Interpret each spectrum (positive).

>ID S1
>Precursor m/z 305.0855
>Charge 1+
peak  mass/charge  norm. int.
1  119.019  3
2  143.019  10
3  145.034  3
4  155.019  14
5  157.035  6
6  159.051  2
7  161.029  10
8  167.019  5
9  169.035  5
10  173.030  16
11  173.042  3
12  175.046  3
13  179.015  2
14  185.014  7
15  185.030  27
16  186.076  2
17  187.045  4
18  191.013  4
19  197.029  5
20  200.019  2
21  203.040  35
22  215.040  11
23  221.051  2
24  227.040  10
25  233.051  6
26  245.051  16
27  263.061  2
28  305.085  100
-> Tentative composition C10H18NaO9+. This scan alone may not settle the call. It comes off at 0.3 min.
Annotated peaks: 143.019 = C2H7O7+; 155.019 = C3H7O7+; 157.035 = C3H9O7+; 167.019 = C4H7O7+; 169.035 = C4H9O7+; 173.030 = C3H9O8+; 173.042 = C5H10NaO5+; 185.030 = C4H9O8+; 187.045 = C4H11O8+; 197.029 = C5H9O8+; 203.040 = C4H11O9+; 215.040 = C5H11O9+ (loss of C5H7Na); 227.040 = C6H11O9+ (loss of C4H7Na); 305.085 = C10H18NaO9+ precursor

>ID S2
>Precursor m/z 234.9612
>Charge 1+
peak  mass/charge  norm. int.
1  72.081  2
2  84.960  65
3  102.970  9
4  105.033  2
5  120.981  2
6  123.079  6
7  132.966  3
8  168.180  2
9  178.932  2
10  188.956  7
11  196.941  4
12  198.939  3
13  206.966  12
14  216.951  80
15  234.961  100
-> Likely inorganic or metal-containing ion. It comes off at 0.2 min.

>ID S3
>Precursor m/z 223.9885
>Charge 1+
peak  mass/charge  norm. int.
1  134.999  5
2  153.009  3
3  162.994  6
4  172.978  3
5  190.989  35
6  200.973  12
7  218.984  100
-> Likely metal adduct ion. It comes off at 0.2 min.

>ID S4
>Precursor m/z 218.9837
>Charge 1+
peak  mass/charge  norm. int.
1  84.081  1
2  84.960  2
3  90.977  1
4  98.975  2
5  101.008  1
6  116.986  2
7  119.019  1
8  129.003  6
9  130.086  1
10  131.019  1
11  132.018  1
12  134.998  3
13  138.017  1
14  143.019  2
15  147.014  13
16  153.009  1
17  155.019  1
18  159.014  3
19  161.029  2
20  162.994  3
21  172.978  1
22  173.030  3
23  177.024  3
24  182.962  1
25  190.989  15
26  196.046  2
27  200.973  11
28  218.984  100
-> Likely inorganic or metal-containing ion. This scan alone may not settle the call. It comes off at 0.3 min.

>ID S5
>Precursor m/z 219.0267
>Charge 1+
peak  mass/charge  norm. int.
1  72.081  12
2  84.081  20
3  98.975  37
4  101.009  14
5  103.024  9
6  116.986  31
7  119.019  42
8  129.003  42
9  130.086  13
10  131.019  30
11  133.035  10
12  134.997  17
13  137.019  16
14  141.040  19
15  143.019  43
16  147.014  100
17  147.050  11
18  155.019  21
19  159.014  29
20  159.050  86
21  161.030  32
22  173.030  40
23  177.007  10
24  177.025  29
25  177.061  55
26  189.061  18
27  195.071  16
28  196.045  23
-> Unassigned. It comes off at 0.3 min.

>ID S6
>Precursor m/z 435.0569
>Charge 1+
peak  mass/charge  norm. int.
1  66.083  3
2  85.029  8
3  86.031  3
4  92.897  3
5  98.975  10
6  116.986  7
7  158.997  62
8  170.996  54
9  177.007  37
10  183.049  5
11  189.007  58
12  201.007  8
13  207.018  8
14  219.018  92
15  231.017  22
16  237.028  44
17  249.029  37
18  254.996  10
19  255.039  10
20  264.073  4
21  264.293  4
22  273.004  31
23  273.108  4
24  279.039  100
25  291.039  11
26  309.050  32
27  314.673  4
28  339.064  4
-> Likely metal adduct ion. It comes off at 0.3 min.

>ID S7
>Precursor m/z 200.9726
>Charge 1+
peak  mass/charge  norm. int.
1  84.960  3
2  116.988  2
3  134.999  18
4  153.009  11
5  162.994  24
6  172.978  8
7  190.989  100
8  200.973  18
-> Likely calcium adduct ion: CaC8H3NO3+. It comes off at 0.2 min.

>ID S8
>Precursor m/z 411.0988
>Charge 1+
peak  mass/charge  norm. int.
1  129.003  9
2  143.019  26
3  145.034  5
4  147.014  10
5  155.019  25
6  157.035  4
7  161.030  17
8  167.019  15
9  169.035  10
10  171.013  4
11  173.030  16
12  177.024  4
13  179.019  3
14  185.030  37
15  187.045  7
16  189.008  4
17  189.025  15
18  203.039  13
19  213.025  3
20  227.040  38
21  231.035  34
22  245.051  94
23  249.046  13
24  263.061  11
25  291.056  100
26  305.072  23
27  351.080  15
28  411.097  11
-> Ranked ion formulas (unconfirmed): C12H19N4O12+ (92% of fragment height). Mass differences fit C6H10O5 to 249.046, C6H12O6 to 231.035. It comes off at 0.3 min.

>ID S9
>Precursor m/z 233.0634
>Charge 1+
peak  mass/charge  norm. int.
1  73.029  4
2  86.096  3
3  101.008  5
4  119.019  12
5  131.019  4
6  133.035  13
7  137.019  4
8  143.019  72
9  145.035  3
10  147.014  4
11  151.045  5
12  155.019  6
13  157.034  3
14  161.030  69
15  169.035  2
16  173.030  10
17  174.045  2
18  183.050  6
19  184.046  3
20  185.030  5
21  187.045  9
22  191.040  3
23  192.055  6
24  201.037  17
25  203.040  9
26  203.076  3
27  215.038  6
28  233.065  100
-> Mass differences fit CH4O to 201.037. By mass alone: 73.029 C3H5O2+. It comes off at 0.3 min.

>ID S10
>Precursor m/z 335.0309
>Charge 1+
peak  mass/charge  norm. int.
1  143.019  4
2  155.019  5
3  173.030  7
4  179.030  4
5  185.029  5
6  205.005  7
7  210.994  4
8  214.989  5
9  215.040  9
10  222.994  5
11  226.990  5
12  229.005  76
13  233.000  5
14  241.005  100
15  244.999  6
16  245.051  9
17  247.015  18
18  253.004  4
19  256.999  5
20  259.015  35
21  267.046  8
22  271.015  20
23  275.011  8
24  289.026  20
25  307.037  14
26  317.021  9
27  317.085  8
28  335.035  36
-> Ranked ion formulas (unconfirmed): C15H12O7P+ (78% of fragment height). Assuming C15H12O7P+: main product ions: 317.021 C15H10O6P+, 307.037 C14H12O6P+, 289.026 C14H10O5P+, 275.011 C13H8O5P+, 271.015 C14H8O4P+, 259.015 C13H8O4P+, 247.015 C12H8O4P+, 233.000 C11H6O4P+, 205.005 C10H6O3P+. Mass differences fit CO to 307.037, CH2O2 to 289.026, CH2O2 + H2O to 271.015. It comes off at 0.3 min.

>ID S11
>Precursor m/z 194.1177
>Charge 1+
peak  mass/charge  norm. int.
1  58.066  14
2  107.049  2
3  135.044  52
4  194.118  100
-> Ion C11H16NO2+, likely [M]+ of C11H16NO2; structure open. It comes off at 0.0 min.
Annotated peaks: 58.066 = C3H8N+; 135.044 = C8H7O2+ (loss of C3H9N); 194.118 = C11H16NO2+ precursor
Ranked candidates for C11H16NO2 [M]+: 52% (4-carboxyphenyl)methyl-trimethylazanium, C[N+](C)(C)Cc1ccc(C(=O)O)cc1; 6% (3-carboxyphenyl)methyl-trimethylazanium, C[N+](C)(C)Cc1cccc(C(=O)O)c1; 42% other

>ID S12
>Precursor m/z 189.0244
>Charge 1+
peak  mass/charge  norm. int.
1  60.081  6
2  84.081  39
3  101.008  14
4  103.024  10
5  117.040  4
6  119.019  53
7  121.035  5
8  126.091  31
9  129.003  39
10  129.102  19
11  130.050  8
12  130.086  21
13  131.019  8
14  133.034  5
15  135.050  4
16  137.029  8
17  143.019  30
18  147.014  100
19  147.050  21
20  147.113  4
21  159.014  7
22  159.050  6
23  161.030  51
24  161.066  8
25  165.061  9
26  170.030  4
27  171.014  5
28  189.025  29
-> Mass differences fit CO to 161.030, C2H2O to 147.014, CH2O2 to 143.019, C2H4O2 to 129.003. It comes off at 0.3 min.

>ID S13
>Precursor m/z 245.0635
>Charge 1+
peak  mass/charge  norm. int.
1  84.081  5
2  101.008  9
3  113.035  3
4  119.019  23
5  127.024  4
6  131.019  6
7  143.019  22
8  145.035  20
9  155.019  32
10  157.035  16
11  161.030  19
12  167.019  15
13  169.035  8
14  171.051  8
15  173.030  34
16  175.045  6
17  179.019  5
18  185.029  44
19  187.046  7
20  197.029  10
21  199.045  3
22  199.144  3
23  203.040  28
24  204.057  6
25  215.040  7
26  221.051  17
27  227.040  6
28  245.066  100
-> By mass alone: 113.035 C4H5N2O2+. It comes off at 0.3 min.

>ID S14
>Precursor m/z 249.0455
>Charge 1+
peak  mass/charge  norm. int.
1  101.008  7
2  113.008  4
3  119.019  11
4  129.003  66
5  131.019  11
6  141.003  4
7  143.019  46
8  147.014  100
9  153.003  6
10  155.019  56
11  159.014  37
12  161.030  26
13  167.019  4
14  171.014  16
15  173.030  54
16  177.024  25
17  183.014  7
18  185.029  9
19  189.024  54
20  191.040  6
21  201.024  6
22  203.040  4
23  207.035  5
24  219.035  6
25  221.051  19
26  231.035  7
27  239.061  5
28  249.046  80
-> Mass differences fit CO to 221.051, C2H4O2 to 189.024. It comes off at 0.3 min.

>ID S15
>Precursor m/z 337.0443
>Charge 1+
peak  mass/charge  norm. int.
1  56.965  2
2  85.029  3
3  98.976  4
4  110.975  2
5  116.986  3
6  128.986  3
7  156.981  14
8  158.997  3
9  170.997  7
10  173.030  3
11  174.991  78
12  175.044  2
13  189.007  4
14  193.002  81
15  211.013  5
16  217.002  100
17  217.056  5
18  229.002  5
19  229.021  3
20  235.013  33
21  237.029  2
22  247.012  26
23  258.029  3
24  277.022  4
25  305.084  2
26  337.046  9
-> Likely metal adduct ion. It comes off at 0.4 min.

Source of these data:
Organism: Homo sapiens
MS platform: Q Exactive
Time: day 23
Material: feces swab
Clinical group: Staphylococcus aureus device infection
Method: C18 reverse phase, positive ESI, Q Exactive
Treatment: bacteriophage therapy with antibiotics
Extract: ethanol-water (9:1)
Project: Bacteriophage
Tags: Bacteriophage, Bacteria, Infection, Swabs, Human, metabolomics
